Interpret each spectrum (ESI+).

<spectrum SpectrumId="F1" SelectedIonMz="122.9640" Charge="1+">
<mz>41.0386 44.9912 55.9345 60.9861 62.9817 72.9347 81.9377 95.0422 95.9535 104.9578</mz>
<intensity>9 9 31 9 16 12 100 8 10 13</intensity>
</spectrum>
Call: Likely inorganic or metal-containing ion. Estimated probability 0.80.

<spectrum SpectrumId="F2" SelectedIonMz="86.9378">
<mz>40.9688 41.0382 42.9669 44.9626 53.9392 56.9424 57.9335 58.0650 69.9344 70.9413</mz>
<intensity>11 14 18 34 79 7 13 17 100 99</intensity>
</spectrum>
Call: Not annotated.

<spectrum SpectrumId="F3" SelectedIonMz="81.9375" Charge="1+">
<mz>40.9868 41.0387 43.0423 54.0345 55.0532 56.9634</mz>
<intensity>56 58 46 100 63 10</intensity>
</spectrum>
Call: Unknown.

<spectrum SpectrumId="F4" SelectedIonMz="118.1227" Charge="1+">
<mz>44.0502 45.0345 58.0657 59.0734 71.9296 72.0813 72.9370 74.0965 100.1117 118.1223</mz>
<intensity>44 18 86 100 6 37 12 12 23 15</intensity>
<ann>"C2H6N+ (C4H10O lost)" "" "C3H8N+ (C3H8O lost)" "" "" "C4H10N+ (C2H6O lost)" "" "C4H12N+ (C2H4O lost)" "C6H14N+ (H2O lost)" "C6H16NO+ (precursor)"</ann>
</spectrum>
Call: [M+H]+ of C6H15NO, probably N,N-Diethylethanolamine, CCN(CC)CCO. Class: Organonitrogen compounds. Estimated probability 0.80.
Ranked candidates for C6H15NO [M+H]+: N,N-Diethylethanolamine, CCN(CC)CCO (0.80); none of these (0.20)

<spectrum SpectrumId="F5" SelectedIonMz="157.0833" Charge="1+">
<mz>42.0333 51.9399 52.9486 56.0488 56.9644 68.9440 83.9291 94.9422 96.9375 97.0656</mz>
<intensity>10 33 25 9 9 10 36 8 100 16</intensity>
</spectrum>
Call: Likely inorganic or metal-containing ion. Estimated probability 0.80.

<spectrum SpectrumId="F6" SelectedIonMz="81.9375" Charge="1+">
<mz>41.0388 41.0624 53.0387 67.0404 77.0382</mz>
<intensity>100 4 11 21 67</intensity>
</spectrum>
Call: Not annotated.

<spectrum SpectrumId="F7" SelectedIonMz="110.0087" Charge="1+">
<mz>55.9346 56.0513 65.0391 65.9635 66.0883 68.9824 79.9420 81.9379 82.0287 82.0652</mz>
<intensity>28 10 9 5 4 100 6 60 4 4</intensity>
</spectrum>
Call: Likely inorganic or metal-containing ion. Estimated probability 0.80.

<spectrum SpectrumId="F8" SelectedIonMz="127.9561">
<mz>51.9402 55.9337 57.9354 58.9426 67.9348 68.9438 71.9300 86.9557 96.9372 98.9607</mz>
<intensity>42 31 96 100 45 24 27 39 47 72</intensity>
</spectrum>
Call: Likely inorganic or metal-containing ion. Estimated probability 0.80.

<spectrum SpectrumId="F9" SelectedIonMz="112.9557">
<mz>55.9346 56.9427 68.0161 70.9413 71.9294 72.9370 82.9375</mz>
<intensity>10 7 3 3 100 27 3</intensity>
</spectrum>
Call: Likely inorganic or metal-containing ion. Estimated probability 0.80.

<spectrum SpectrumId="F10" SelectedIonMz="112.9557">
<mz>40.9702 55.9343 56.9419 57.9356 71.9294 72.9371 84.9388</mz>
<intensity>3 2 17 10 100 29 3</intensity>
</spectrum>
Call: Likely inorganic or metal-containing ion. Estimated probability 0.80.

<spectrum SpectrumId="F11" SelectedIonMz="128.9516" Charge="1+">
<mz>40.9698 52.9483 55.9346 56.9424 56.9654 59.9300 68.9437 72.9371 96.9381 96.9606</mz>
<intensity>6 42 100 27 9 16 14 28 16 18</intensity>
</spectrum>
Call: Likely inorganic or metal-containing ion. Estimated probability 0.80.

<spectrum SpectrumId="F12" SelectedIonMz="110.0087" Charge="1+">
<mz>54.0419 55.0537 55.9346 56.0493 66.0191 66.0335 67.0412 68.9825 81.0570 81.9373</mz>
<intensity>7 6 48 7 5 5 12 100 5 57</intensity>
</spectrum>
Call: Likely inorganic or metal-containing ion. Estimated probability 0.80.

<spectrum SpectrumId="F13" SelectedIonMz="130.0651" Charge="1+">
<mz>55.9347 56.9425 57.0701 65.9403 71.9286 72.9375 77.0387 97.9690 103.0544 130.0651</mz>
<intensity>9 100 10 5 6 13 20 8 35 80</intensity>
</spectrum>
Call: Ion formula probably C9H8N+. This spectrum alone may not be enough to confirm it.

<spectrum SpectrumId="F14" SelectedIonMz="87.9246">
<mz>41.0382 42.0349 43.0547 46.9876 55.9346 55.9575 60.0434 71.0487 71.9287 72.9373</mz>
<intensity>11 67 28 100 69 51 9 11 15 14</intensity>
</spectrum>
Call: Likely inorganic or metal-containing ion. Estimated probability 0.80.

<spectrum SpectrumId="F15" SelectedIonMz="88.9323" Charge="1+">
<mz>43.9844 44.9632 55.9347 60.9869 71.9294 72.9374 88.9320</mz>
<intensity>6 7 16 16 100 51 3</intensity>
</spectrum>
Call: Likely inorganic or metal-containing ion. Estimated probability 0.80.

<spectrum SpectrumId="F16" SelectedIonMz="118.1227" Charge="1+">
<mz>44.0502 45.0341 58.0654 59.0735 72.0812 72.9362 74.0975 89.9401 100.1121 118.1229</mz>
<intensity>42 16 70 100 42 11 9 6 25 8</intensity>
<ann>"C2H6N+ (C4H10O lost)" "C2H5O+ (C4H11N lost)" "C3H8N+ (C3H8O lost)" "" "C4H10N+ (C2H6O lost)" "" "" "" "C6H14N+ (H2O lost)" "C6H16NO+ (precursor)"</ann>
</spectrum>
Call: [M+H]+ of C6H15NO, probably N,N-Diethylethanolamine, CCN(CC)CCO. Class: Organonitrogen compounds. Estimated probability 0.80.
Ranked candidates for C6H15NO [M+H]+: N,N-Diethylethanolamine, CCN(CC)CCO (0.80); none of these (0.20)

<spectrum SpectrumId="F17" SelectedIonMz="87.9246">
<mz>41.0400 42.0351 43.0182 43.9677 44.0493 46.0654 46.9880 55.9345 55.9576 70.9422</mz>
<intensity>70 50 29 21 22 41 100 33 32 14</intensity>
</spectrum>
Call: Likely inorganic or metal-containing ion. This scan alone may not settle the call. Estimated probability 0.78.

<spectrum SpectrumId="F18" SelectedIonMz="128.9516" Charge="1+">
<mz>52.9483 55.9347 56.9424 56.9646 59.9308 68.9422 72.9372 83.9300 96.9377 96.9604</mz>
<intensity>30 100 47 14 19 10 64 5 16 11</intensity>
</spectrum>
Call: Likely inorganic or metal-containing ion. Estimated probability 0.80.

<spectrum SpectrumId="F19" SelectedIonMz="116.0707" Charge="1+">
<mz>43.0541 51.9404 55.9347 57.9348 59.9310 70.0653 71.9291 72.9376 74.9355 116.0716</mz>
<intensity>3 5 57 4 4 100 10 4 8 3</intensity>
<ann>"" "" "" "" "" "C4H8N+ pyrrolinium (proline/pyrrolidine immonium)" "" "" "" "C5H10NO2+ (precursor)"</ann>
</spectrum>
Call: [M+H]+ of C5H9NO2, probably Proline, O=C(O)C1CCCN1. Class: Carboxylic acids and derivatives. Estimated probability 0.79.
Ranked candidates for C5H9NO2 [M+H]+: Proline, O=C(O)C1CCCN1 (0.79); none of these (0.21)

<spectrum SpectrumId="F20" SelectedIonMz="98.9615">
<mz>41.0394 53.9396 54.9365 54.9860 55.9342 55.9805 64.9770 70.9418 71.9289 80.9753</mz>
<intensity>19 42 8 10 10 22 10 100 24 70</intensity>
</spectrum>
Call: Likely inorganic or metal-containing ion. Estimated probability 0.80.

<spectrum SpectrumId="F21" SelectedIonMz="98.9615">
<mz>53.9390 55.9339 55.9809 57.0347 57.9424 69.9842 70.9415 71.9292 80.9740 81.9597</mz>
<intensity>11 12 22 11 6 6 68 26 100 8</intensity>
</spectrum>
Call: Likely inorganic or metal-containing ion. Estimated probability 0.80.

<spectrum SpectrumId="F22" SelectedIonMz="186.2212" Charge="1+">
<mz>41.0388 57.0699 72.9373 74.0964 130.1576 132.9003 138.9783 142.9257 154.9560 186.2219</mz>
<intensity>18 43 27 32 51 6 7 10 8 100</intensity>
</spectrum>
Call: Ion formula probably C12H28N+. This spectrum alone may not be enough to confirm it.

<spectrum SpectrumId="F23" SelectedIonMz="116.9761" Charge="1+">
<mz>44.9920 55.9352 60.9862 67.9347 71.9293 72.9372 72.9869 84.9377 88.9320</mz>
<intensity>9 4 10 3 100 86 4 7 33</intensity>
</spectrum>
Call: Likely inorganic or metal-containing ion. Estimated probability 0.80.

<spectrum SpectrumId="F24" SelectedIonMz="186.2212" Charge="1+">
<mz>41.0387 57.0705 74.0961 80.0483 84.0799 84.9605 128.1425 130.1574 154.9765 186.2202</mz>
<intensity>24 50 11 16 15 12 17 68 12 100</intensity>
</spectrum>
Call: Composition C12H28N+; not identified further.

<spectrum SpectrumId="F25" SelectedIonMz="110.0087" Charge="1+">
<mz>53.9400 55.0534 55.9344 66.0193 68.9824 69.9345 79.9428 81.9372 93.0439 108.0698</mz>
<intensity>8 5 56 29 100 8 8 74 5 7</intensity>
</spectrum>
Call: Likely inorganic or metal-containing ion. Estimated probability 0.80.

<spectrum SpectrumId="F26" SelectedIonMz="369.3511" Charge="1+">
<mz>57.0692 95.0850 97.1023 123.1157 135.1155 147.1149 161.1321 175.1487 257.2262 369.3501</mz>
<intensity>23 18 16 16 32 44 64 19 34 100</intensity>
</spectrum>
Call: [M+H-H2O]+ of C27H46O; a weak lead is Cholesterol, CC(C)CCCC(C)C1CCC2C3CC=C4CC(O)CCC4(C)C3CCC12C or something close to it.

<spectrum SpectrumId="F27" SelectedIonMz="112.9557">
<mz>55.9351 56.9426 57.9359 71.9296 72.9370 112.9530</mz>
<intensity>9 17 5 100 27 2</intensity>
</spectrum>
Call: Likely inorganic or metal-containing ion. Estimated probability 0.80.

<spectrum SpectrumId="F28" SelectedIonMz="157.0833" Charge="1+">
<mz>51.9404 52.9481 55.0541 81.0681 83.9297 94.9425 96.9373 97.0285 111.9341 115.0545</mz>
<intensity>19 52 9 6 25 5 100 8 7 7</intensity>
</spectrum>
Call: Likely inorganic or metal-containing ion. Estimated probability 0.80.

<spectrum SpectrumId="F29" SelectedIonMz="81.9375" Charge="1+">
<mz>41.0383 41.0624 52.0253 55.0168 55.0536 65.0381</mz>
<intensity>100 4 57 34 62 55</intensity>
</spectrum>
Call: Unassigned.

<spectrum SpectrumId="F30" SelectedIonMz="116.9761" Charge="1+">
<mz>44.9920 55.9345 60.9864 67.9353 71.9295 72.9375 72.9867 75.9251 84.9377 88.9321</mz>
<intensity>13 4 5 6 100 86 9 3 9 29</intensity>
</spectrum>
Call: Likely inorganic or metal-containing ion. Estimated probability 0.80.

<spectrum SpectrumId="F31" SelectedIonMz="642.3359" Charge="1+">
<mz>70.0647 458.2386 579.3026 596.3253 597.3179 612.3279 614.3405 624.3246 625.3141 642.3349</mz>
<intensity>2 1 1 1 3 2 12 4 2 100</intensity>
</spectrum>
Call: Precursor loses H2O to 624.3246, CO to 614.3405. By mass alone: 70.0647 C4H8N+.

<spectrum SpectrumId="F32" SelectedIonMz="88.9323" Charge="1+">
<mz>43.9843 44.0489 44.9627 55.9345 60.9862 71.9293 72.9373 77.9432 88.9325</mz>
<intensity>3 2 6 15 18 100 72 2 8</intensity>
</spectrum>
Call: Likely inorganic or metal-containing ion. Estimated probability 0.80.

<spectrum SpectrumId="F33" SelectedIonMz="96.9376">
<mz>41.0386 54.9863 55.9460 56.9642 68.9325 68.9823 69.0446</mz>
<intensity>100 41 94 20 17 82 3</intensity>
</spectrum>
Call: Likely inorganic or metal-containing ion. Estimated probability 0.80.

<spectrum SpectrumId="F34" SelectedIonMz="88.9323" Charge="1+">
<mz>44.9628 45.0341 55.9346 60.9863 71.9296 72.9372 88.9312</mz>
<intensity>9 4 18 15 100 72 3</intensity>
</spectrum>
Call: Likely inorganic or metal-containing ion. Estimated probability 0.80.

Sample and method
Organism or sample type: Homo sapiens
Acquired on: 6545 Q-TOF LC/MS
Study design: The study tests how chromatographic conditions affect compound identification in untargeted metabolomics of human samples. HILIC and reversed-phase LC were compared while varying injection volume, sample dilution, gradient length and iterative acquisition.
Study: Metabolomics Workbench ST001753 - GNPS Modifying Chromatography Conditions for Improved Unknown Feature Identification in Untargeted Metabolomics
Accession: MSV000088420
